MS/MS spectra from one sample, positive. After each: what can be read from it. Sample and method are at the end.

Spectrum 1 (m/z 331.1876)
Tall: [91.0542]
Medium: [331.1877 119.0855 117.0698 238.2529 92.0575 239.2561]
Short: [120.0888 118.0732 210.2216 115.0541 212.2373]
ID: Ion C18H28NaO4+, likely [M+Na]+ of C18H28O4; structure open. (p = 0.84). Retention 10.5 min.
Peak assignments: 91.0542 C7H7+; 117.0698 C9H9+; 119.0855 C9H11+; 331.1877 precursor

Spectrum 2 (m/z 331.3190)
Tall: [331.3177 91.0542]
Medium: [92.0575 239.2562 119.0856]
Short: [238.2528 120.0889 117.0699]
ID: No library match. Formula: undetermined. By mass alone: 119.0856 C9H11+, 91.0542 C7H7+. Retention 10.5 min.

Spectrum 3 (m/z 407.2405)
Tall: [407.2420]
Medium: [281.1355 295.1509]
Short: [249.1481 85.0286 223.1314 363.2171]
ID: Tentative composition C21H36NaO6+. (p = 0.83). Retention 10.5 min.
Structure candidates for C21H36O6 [M+Na]+, most likely first: CCC(COC(=O)CCCCC(=O)OCC1CCCC(O)C1)CC1OC1C 0.10; other 0.90
Peak assignments: 85.0286 C4H5O2+; 223.1314 C11H20NaO3+; 249.1481 C15H21O3+; 281.1355 C13H22NaO5+; 295.1509 C14H24NaO5+; 407.2420 precursor

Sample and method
Sample origin: Solanum lycopersicum
Mass spectrometer: Q Exactive
Time: 48h
Extract: methanol-water (1:1)
Material: Seedling
Method: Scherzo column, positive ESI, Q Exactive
Project: Tomato Endophyte Positive Mode
Tags: Tomato, Endophyte
